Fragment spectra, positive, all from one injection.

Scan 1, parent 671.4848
1) 104.0516 ... 1
2) 107.0858 ... 1
3) 151.0745 ... 1
4) 175.1472 ... 1
5) 306.9994 ... 1
6) 310.1227 ... 1
7) 327.9817 ... 1
8) 333.2032 ... 4 (C18H30NaO4+)
9) 335.2192 ... 23 (C18H32NaO4+)
10) 337.0035 ... 1
11) 337.2733 ... 2
12) 389.2289 ... 1 (C21H34NaO5+)
13) 391.2452 ... 11 (C21H36NaO5+)
14) 469.9956 ... 1
15) 531.3679 ... 1
16) 543.3571 ... 2
17) 583.3920 ... 2
18) 625.4617 ... 1
19) 671.4850 ... 100 (C39H68NaO7+ precursor)
Result: C39H68NaO7+; most likely C39H68O7 as [M+Na]+. No structure assigned. A better scan would help confirm this. Retention time: 493 s.

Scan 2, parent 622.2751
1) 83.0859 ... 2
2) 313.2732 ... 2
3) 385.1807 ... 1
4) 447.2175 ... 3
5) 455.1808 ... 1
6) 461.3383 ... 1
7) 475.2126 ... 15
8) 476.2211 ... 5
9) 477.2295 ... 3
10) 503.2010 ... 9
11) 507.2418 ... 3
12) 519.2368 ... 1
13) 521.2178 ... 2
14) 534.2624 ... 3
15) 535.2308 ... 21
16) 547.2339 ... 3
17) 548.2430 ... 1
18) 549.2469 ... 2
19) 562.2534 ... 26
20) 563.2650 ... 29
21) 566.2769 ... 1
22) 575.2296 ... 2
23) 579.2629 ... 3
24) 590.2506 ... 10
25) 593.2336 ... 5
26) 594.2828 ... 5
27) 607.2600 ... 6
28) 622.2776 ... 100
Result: Losses from the precursor: CO to 594.2828, CH4O to 590.2506, C2H4O2 to 562.2534. Fragments with one fitting formula: 83.0859 C6H11+. Retention time: 480 s.

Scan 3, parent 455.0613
1) 164.9986 ... 7
2) 183.0071 ... 18
3) 186.9915 ... 22
4) 201.0182 ... 100
5) 205.0018 ... 28
6) 219.0283 ... 56 (C11H7O5+)
7) 230.9811 ... 19
8) 237.0188 ... 11
9) 248.9917 ... 23
10) 251.0348 ... 10
11) 255.0299 ... 36
12) 269.0442 ... 60 (C15H9O5+)
13) 281.0448 ... 52 (C16H9O5+)
14) 295.0230 ... 44
15) 299.0547 ... 68 (C16H11O6+)
16) 313.0337 ... 43 (C16H9O7+)
17) 317.0648 ... 72
18) 334.8013 ... 11
19) 334.8404 ... 18
20) 334.9364 ... 7
21) 335.0753 ... 13
22) 339.0139 ... 21
23) 357.0230 ... 13 (C17H9O9+)
24) 380.0721 ... 8
25) 393.0609 ... 21 (C21H13O8+)
26) 411.0727 ... 16 (C21H15O9+)
27) 437.0489 ... 21 (C22H13O10+)
28) 455.0609 ... 27 (C22H15O11+ precursor)
Result: Tentative composition C22H15O11+. Retention time: 145 s.

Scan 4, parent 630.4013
1) 56.0044 ... 4
2) 69.9759 ... 4
3) 95.0956 ... 4
4) 121.0651 ... 26 (C8H9O+)
5) 134.0410 ... 4
6) 138.0914 ... 38
7) 139.0393 ... 6 (C7H7O3+)
8) 210.0380 ... 4
9) 334.8417 ... 17
10) 421.2748 ... 8 (C28H37O3+)
11) 423.3185 ... 5
12) 425.8314 ... 5
13) 439.2840 ... 58 (C28H39O4+)
14) 457.2950 ... 100 (C28H41O5+)
15) 475.3056 ... 30 (C28H43O6+)
16) 552.1747 ... 5
Result: Tentative composition C36H56NO8+. Retention time: 324 s.

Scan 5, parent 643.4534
1) 177.0875 ... 1
2) 207.0993 ... 1
3) 313.2738 ... 1
4) 331.1872 ... 10 (C18H28NaO4+)
5) 333.2030 ... 2 (C18H30NaO4+)
6) 333.2392 ... 1 (C19H34NaO3+)
7) 387.2135 ... 7 (C21H32NaO5+)
8) 405.2593 ... 2
9) 515.3733 ... 3
10) 517.3495 ... 21 (C29H50NaO6+)
11) 555.3986 ... 1
12) 556.4116 ... 3
13) 557.3802 ... 5 (C32H54NaO6+)
14) 573.4149 ... 1
15) 585.4099 ... 1
16) 595.3787 ... 30
17) 597.4108 ... 9 (C35H58NaO6+)
18) 625.4434 ... 4 (C37H62NaO6+)
19) 643.4533 ... 100 (C37H64NaO7+ precursor)
Result: Tentative composition C37H64NaO7+. Retention time: 498 s.

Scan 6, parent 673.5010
1) 82.9357 ... 1
2) 109.1013 ... 1 (C8H13+)
3) 147.9812 ... 1
4) 333.2036 ... 15 (C18H30NaO4+)
5) 335.2224 ... 1 (C20H31O4+)
6) 336.2216 ... 1
7) 341.3072 ... 1
8) 389.2295 ... 14 (C21H34NaO5+)
9) 394.0052 ... 1
10) 574.3229 ... 1
11) 673.5004 ... 100 (C39H70NaO7+ precursor)
Result: Tentative composition C39H70NaO7+. Retention time: 499 s.

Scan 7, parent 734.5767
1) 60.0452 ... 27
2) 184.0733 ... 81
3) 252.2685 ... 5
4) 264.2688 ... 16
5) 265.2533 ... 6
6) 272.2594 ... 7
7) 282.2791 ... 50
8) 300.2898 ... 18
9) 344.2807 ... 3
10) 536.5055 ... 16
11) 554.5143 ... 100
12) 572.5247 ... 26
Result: Losses from the precursor: C6H10O5 to 572.5247, C6H12O6 to 554.5143. Fragments with one fitting formula: 60.0452 C2H6NO+. Retention time: 469 s.

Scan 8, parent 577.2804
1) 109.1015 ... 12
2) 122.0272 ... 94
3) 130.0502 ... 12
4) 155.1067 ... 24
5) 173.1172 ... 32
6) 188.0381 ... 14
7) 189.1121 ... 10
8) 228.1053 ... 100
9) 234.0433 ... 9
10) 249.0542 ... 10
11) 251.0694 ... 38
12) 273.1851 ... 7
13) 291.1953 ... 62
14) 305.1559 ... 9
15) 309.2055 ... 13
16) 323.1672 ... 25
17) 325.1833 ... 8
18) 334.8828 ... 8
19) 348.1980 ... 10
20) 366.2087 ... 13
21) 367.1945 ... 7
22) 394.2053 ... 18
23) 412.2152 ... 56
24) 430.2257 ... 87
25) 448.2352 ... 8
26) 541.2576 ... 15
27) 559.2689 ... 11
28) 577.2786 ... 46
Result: Losses from the precursor: H2O to 559.2689. Fragments with one fitting formula: 130.0502 C5H8NO3+, 109.1015 C8H13+. Retention time: 333 s.

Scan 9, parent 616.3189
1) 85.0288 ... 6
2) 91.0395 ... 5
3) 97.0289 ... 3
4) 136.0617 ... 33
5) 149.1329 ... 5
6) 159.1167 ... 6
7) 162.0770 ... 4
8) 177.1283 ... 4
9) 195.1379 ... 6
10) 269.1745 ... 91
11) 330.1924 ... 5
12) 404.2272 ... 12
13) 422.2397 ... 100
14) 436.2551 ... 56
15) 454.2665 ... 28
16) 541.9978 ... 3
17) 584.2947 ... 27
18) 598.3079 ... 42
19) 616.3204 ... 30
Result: Losses from the precursor: H2O to 598.3079, CH4O to 584.2947, C6H10O5 to 454.2665, C6H12O6 to 436.2551. Ranked ion formulas (unconfirmed): C26H50NO15+ (90% of fragment height). If right, neutral C26H49NO15, [M+H]+. If C26H50NO15+: assigned ions: 598.3079 C26H48NO14+, 584.2947 C25H46NO14+, 454.2665 C20H40NO10+, 436.2551 C20H38NO9+, 422.2397 C19H36NO9+, 404.2272 C19H34NO8+, 330.1924 C16H28NO6+, 269.1745 C15H25O4+, 195.1379 C12H19O2+, 159.1167 C12H15+, 149.1329 C11H17+, 91.0395 C3H7O3+, 85.0288 C4H5O2+. Retention time: 246 s.

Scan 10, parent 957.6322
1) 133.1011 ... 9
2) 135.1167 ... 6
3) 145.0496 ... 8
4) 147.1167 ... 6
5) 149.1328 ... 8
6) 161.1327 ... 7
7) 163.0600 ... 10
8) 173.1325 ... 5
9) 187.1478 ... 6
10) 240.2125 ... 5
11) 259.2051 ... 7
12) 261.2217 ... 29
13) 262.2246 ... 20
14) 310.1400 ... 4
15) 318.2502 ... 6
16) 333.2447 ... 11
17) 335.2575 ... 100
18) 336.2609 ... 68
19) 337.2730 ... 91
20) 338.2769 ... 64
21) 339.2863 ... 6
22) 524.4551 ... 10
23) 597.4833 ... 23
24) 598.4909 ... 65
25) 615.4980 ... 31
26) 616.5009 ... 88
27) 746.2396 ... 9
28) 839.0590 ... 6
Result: Fragments with one fitting formula: 173.1325 C13H17+, 161.1327 C12H17+, 149.1328 C11H17+, 147.1167 C11H15+, 135.1167 C10H15+, 133.1011 C10H13+. Retention time: 469 s.

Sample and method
Sample origin: Cymbopogon citratus
MS platform: Orbitrap Fusion
This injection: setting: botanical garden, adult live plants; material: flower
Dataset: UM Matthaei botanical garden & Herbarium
Tags: Plant peptides
Accession: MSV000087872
